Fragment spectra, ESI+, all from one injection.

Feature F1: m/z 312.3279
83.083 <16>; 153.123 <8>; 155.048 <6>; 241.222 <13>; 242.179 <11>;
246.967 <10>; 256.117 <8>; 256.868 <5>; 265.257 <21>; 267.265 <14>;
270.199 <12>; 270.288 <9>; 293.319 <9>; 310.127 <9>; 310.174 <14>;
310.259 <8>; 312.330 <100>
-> Ion formula probably C20H42NO+. A better scan would help confirm this. Retention time: 12.3 min.

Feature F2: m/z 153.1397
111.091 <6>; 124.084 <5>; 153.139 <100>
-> Ion formula probably C9H17N2+. A better scan would help confirm this. Retention time: 12.4 min.
Peak assignments: 111.091: C6H11N2+ (C3H6 lost) | 153.139: C9H17N2+ precursor

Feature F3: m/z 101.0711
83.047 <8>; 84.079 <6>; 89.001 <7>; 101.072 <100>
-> Ion formula probably C4H9N2O+. A better scan would help confirm this. Retention time: 12.4 min.

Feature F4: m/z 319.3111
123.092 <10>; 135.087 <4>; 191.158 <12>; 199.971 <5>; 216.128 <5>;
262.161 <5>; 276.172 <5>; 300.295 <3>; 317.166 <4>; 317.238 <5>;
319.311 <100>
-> Ion formula probably C21H39N2+. A better scan would help confirm this. Retention time: 12.4 min.

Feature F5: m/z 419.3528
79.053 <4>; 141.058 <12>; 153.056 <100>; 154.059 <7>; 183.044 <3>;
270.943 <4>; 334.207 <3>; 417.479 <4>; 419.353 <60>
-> Ion formula probably C27H47O3+. A better scan would help confirm this. Retention time: 12.5 min.
Peak assignments: 153.056: C8H9O3+ | 419.353: C27H47O3+ precursor

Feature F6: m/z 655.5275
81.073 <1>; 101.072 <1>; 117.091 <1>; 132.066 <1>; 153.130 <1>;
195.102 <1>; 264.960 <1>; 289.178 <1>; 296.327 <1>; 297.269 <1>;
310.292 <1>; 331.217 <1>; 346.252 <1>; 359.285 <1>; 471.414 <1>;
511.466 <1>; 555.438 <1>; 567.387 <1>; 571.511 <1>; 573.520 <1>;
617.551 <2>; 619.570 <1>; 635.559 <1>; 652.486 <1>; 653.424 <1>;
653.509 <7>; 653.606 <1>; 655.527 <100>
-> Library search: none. No confident formula. Fragments with one fitting formula: 132.066 C5H10NO3+, 101.072 C4H9N2O+. Retention time: 12.5 min.

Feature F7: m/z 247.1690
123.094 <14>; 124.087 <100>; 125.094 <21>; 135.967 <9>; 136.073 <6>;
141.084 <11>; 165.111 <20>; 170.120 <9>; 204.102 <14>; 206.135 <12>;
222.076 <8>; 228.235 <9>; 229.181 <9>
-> Ion formula probably C12H19N6+. A better scan would help confirm this. Retention time: 12.5 min.
Peak assignments: 124.087: C6H10N3+ (C6H9N3 lost)

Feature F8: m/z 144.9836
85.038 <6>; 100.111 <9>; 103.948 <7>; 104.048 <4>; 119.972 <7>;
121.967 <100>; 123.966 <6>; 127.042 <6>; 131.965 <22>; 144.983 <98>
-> Likely inorganic or metal-containing ion. Retention time: 12.6 min.

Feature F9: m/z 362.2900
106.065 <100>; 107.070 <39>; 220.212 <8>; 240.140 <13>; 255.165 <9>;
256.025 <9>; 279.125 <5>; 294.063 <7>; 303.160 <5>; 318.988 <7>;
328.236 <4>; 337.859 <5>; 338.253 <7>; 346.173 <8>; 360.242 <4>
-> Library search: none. Ranked ion formulas (unconfirmed): C19H40NO5+, score 0.16. Retention time: 12.7 min.

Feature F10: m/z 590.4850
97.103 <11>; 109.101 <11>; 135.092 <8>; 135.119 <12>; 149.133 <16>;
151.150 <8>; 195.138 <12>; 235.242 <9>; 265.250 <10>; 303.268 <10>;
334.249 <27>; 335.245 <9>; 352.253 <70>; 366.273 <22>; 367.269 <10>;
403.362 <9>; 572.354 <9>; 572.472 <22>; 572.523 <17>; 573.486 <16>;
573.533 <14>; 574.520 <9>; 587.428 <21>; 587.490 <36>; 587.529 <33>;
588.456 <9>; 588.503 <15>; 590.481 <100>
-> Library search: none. No confident formula. Fragments with one fitting formula: 151.150 C11H19+, 135.119 C10H15+, 97.103 C7H13+. Retention time: 12.7 min.

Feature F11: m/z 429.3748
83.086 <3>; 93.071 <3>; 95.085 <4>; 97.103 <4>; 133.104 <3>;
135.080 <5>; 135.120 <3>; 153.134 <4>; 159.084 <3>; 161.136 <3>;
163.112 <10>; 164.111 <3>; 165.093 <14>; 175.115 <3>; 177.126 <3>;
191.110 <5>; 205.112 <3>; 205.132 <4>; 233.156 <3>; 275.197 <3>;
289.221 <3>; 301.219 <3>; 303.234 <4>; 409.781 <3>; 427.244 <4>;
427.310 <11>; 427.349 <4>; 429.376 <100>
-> Ion formula probably C29H49O2+. Retention time: 12.7 min.

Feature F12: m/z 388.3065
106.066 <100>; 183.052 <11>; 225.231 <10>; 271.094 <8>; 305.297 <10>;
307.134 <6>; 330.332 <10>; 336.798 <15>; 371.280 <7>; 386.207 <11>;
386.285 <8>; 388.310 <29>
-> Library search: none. Ranked ion formulas (unconfirmed): C21H42NO5+, score 0.52. Fragments with one fitting formula: 106.066 C7H8N+. Retention time: 12.8 min.

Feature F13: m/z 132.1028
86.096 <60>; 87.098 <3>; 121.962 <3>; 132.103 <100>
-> Likely formula C6H13NO2 ([M+H]+, ion C6H14NO2+). Class: Carboxylic acids and derivatives. A better scan would help confirm this. Retention time: 12.8 min.
Peak assignments: 86.096: C5H12N+ (CH2O2 lost) | 132.103: C6H14NO2+ precursor
Structure candidates for C6H13NO2 [M+H]+, most likely first: 2-(propylamino)propanoic acid, CCCNC(C)C(=O)O 0.09 | Leucine, CC(C)CC(N)C(=O)O 0.08 | not listed 0.83

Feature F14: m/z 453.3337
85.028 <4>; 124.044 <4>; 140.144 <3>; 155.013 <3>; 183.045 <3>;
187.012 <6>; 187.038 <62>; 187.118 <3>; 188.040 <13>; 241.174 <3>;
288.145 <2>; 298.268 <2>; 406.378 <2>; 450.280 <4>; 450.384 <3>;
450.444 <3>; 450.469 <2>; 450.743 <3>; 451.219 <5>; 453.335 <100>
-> Ion formula probably C30H45O3+. A better scan would help confirm this. Retention time: 12.9 min.

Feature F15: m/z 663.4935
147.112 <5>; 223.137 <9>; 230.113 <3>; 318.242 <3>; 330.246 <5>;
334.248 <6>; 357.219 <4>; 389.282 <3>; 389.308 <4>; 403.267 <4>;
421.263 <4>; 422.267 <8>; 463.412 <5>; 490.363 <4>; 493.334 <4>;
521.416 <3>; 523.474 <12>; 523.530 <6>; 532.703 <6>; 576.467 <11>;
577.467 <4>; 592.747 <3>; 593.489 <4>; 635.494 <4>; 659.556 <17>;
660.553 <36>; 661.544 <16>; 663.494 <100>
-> Ion formula C36H72O8P+; adduct and structure open. A better scan would help confirm this. Retention time: 12.9 min.

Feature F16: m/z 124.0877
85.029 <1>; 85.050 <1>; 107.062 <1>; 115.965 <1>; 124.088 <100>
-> Ion formula probably C6H10N3+. A better scan would help confirm this. Retention time: 12.9 min.

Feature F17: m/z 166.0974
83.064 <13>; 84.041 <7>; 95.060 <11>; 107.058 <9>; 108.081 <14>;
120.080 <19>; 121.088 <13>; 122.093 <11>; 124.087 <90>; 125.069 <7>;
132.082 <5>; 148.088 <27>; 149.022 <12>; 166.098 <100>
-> Likely formula C8H11N3O ([M+H]+, ion C8H12N3O+). Retention time: 12.9 min.
Peak assignments: 95.060: C5H7N2+ (C3H5NO lost) | 108.081: C7H10N+ (CH2N2O lost) | 124.087: C6H10N3+ (C2H2O lost) | 148.088: C8H10N3+ (H2O lost) | 166.098: C8H12N3O+ precursor
Structure candidates for C8H11N3O [M+H]+, most likely first: CC(=O)Nc1cc(C)cc(N)n1 (in silico) 0.06 | CC(=O)Nc1ccc(C)c(N)n1 (in silico) 0.03 | CC(=O)Nc1c(N)cccc1N (in silico) 0.03 | not listed 0.88

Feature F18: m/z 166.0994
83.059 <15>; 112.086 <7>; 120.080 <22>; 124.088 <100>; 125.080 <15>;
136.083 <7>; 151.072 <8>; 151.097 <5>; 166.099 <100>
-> Likely formula C8H11N3O ([M+H]+, ion C8H12N3O+). Retention time: 12.9 min.
Peak assignments: 83.059: C4H7N2+ (C4H5NO lost) | 124.088: C6H10N3+ (C2H2O lost) | 166.099: C8H12N3O+ precursor

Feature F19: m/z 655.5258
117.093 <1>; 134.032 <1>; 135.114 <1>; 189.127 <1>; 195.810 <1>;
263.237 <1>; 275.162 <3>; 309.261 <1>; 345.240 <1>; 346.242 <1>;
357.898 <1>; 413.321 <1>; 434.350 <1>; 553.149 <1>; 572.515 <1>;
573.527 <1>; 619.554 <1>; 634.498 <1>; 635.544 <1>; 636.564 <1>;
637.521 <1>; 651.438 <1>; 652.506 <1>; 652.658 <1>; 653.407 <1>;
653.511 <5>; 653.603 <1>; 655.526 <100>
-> Ion formula probably C37H71N2O7+. A better scan would help confirm this. Retention time: 13.1 min.

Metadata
Sample origin: Mus musculus
Instrument: maXis
Antibiotics: none
Extract: ethanol-water (9:1)
Strain: C57Bl/6
Health: CD8KO
Treatment: normal chow diet
Genotype: Cd8a knockout
Method: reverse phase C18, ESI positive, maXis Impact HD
Material: feces
Time: 6 months
Project: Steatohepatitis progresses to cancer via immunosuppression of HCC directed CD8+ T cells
